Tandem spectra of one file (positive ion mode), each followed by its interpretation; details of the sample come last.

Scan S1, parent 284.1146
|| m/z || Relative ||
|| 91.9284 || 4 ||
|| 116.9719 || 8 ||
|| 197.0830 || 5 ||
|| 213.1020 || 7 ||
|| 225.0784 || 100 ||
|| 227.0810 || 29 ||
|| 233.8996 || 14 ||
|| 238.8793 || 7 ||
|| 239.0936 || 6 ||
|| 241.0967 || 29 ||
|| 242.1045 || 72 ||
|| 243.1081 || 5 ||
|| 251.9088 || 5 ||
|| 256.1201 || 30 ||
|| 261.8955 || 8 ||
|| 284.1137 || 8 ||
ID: Precursor loses CO to 256.1201, C2H2O to 242.1045. Candidate ion formulas, none certain: C13H19ClN3O2+ (score 0.10, explains 70%). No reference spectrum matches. Eluted at 605 s.

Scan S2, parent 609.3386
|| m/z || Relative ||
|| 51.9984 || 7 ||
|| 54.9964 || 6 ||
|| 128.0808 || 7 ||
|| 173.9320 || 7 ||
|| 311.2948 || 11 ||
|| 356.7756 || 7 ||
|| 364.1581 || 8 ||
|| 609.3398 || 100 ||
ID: Composition C34H50NaO8+; not identified further. Another ion of the same compound would help confirm this. Eluted at 612 s.

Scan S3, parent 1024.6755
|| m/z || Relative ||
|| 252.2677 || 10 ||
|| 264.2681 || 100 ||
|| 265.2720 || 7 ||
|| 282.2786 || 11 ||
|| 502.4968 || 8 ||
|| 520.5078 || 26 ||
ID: Assigned ions: 282.2786 C18H36NO+, 264.2681 C18H34N+, 252.2677 C17H34N+. Likely formula C52H97NO18 ([M+H]+, ion C52H98NO18+). Eluted at 610 s.
Possible structures for C52H97NO18 [M+H]+ (probability): CCCCCCCCCCCCCC=CC(O)C(COC1OC(CO)C(OC2OC(CO)C(OC3OC(CO)C(O)C(O)C3O)C(O)C2O)C(O)C1O)NC(=O)CCCCCCCCCCCCCCC, p=29% | iGb3Cer d18:1/16:0, CCCCCCCCCCCCCC=CC(O)C(COC1OC(CO)C(OC2OC(CO)C(O)C(OC3OC(CO)C(O)C(O)C3O)C2O)C(O)C1O)NC(=O)CCCCCCCCCCCCCCC, p=9% | CCCCCCCCCCCCCC=CC(O)C(COC1OC(COC2OC(COC3OC(CO)C(O)C(O)C3O)C(O)C(O)C2O)C(O)C(O)C1O)NC(=O)CCCCCCCCCCCCCCC, p=5% | other, p=57%

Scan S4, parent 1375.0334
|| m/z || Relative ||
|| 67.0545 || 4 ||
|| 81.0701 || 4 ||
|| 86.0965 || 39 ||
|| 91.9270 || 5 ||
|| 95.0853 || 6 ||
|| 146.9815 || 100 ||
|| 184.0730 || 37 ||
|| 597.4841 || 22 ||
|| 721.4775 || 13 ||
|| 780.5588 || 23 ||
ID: Low-mass fragments fit 95.0853 C7H11+, 86.0965 C5H12N+. No confident formula. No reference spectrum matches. Eluted at 609 s.

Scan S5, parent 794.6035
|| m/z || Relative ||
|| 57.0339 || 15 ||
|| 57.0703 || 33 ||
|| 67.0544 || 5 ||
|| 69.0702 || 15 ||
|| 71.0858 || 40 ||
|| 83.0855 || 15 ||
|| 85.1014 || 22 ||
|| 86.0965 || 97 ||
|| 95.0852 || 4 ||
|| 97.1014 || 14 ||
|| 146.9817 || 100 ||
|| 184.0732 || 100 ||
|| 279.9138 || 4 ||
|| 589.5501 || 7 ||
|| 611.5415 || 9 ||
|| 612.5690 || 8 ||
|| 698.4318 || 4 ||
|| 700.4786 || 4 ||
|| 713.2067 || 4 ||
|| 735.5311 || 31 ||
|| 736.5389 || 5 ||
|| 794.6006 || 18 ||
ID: Precursor loses C3H9N to 735.5311. Composition C46H85NO7P+; not identified further. A better scan would help confirm this. Eluted at 605 s.

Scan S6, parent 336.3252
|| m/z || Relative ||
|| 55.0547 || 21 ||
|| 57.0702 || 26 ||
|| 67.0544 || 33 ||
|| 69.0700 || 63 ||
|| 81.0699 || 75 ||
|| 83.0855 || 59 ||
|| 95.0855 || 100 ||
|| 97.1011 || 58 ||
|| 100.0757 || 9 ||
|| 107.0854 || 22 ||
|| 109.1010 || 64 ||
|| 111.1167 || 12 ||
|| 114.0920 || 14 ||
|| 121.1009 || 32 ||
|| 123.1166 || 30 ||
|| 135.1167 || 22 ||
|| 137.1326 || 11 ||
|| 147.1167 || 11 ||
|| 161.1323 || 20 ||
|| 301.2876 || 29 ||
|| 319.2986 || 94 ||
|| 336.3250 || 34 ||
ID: Precursor loses NH3 to 319.2986, H2O + NH3 to 301.2876. Peaks explained: 319.2986 C22H39O+, 109.1010 C8H13+, 95.0855 C7H11+, 81.0699 C6H9+. Tentatively the lipid FA 22:2 amide (C22H41NO, [M+H]+). Eluted at 599 s.

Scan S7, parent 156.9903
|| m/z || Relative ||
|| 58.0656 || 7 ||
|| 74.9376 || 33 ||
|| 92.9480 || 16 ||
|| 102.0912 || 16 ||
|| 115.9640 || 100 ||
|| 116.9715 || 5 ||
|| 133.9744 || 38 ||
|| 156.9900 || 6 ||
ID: Likely inorganic or metal-containing ion. Eluted at 598 s.

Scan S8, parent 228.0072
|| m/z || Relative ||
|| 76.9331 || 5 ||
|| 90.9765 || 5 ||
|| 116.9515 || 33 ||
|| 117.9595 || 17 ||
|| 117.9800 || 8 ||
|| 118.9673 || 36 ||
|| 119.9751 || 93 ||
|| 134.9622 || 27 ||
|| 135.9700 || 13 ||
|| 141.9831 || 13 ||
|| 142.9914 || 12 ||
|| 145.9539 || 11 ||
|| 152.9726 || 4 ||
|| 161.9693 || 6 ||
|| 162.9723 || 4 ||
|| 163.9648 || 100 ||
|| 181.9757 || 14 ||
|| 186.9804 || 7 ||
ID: Likely inorganic or metal-containing ion. Eluted at 605 s.

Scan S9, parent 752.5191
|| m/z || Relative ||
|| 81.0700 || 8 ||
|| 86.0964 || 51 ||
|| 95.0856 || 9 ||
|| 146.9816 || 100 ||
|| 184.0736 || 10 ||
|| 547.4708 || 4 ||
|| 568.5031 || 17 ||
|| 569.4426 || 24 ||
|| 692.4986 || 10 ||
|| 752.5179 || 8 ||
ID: Precursor loses C2H4O2 to 692.4986. Main product ions: 146.9816 C2H5NaO4P+, 95.0856 C7H11+, 86.0964 C5H12N+. Likely formula C40H76NO8P ([M+Na]+, ion C40H76NNaO8P+). Likely class: Glycerophospholipids. Eluted at 605 s.

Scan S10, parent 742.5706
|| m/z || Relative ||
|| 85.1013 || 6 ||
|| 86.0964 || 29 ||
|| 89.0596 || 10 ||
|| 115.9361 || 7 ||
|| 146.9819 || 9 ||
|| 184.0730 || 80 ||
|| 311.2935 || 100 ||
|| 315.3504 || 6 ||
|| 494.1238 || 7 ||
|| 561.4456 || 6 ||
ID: Likely the lipid PC O-34:3 (C42H80NO7P, [M+H]+). A better scan would help confirm this. Eluted at 604 s.

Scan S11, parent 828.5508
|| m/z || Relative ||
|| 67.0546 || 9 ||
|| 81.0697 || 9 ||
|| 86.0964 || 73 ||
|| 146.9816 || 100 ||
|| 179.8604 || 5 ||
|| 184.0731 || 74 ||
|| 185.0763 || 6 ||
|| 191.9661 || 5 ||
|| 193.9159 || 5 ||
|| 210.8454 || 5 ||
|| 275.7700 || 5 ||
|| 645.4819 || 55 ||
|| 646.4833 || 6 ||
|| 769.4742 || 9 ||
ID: Fragment formulas: 769.4742 C43H71NaO8P+, 645.4819 C34H71NaO7P+, 146.9816 C2H5NaO4P+, 86.0964 C5H12N+, 81.0697 C6H9+, 67.0546 C5H7+. Best ion formula, uncertain: C46H80NNaO8P+. Eluted at 602 s.

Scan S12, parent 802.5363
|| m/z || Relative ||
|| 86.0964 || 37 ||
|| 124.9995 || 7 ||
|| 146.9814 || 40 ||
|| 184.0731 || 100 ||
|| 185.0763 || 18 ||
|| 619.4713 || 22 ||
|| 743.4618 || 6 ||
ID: Main product ions: 743.4618 C41H69NaO8P+, 146.9814 C2H5NaO4P+, 86.0964 C5H12N+. Best ion formula, uncertain: C44H78NNaO8P+. Eluted at 601 s.

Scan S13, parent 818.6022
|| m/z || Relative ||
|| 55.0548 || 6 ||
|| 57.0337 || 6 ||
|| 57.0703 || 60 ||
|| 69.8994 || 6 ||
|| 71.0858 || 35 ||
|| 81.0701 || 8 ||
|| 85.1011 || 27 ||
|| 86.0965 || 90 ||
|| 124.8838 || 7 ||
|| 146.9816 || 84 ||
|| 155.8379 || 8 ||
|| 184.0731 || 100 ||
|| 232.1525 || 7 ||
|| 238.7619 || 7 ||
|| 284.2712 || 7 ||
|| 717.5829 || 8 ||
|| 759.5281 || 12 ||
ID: Precursor loses C3H9N to 759.5281. Low-mass fragments fit 86.0965 C5H12N+, 71.0858 C5H11+, 57.0703 C4H9+. No confident formula. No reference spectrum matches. Eluted at 604 s.

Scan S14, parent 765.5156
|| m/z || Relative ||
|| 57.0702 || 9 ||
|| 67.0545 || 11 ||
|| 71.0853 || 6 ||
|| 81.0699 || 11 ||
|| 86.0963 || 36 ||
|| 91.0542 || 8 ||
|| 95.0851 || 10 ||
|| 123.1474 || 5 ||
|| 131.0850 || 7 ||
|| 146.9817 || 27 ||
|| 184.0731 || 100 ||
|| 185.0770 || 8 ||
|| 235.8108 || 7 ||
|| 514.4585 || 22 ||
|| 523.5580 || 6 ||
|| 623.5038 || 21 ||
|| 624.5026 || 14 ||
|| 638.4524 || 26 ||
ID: Low-mass fragments fit 86.0963 C5H12N+, 81.0699 C6H9+, 67.0545 C5H7+. No confident formula. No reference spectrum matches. Eluted at 601 s.

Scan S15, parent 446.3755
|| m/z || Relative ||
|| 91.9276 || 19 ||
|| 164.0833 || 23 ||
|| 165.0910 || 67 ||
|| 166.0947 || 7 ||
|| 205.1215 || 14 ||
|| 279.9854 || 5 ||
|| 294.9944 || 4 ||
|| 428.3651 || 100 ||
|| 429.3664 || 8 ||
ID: Precursor loses H2O to 428.3651. Candidate ion formulas, none certain: C25H53NO3P+ (score 0.18, explains 66%). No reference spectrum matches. Eluted at 609 s.

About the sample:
Sample origin: Homo sapiens
Acquired on: Q Exactive
Preparation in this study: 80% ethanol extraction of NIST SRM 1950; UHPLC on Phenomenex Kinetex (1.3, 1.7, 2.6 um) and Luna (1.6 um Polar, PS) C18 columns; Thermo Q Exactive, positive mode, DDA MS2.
Sample: dose: dilution factor 1; material: serum (NIST SRM 1950); extract: 80% ethanol; method: Luna 1.6 um C18 Polar
Title: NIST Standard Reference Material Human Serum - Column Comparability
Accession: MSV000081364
